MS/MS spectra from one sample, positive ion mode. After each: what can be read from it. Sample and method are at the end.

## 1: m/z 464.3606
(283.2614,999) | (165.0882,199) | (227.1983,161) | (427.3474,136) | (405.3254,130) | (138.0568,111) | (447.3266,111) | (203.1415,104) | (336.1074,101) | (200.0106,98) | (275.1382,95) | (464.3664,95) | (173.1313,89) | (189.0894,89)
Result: Tentative composition C24H50NO7+. A better scan would help confirm this. Estimated probability 0.78. tR 449 s.
Annotated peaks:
173.1313 = C13H17+
203.1415 = C14H19O+
283.2614 = C18H35O2+

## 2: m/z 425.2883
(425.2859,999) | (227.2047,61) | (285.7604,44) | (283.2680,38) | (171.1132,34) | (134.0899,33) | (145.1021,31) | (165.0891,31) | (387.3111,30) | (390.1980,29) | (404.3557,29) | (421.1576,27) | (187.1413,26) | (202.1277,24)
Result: Tentative composition C22H42NaO6+. A better scan would help confirm this. tR 449 s.

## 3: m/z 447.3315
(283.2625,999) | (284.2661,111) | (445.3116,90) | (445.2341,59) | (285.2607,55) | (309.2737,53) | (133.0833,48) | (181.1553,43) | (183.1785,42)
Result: Tentative composition C24H47O7+. A better scan would help confirm this. Estimated probability 0.82. tR 450 s.
Annotated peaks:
283.2625 = C18H35O2+
Possible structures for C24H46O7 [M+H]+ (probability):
CCCCCCCCCCCCCCCC(=O)OCCOCC(O)C1OCC(O)C1O 0.11
2-[2-[2-(2-hexadecanoyloxyethoxy)ethoxy]ethoxy]acetic acid, CCCCCCCCCCCCCCCC(=O)OCCOCCOCCOCC(=O)O 0.05
CCCCCCC(O)CCCCCCCCCCC(=O)OC(CO)C1OCC(O)C1O 0.03
not listed 0.81

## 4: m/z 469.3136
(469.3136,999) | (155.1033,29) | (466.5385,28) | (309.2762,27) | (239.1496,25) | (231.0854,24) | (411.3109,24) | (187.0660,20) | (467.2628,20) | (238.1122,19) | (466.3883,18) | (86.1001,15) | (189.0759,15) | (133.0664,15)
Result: The ion is C24H46NaO7+. Another ion of the same compound would help confirm this. tR 451 s.

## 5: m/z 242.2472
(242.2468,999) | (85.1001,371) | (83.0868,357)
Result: The ion is C15H32NO+. A better scan would help confirm this. Estimated probability 0.94. tR 452 s.
Annotated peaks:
85.1001 = C6H13+
242.2468 = C15H32NO+ precursor

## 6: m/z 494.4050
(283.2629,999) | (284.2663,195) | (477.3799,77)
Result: The ion is C26H56NO7+. Some main peaks are unassigned, so the spectrum may be mixed. tR 455 s.

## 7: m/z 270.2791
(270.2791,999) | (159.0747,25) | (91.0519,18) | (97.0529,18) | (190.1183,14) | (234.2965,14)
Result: The ion is C17H36NO+. A better scan would help confirm this. tR 456 s.

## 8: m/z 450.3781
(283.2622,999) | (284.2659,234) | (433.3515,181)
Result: The ion is C24H52NO6+. Some main peaks are unassigned, so the spectrum may be mixed. tR 456 s.

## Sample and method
Species: Homo sapiens
Instrument: maXis impact HD
Extract: 90% ethanol-water
Material: stool (fecal swab)
Method: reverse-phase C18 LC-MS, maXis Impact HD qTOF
Project: American Gut Phase 1 - Metabolomics
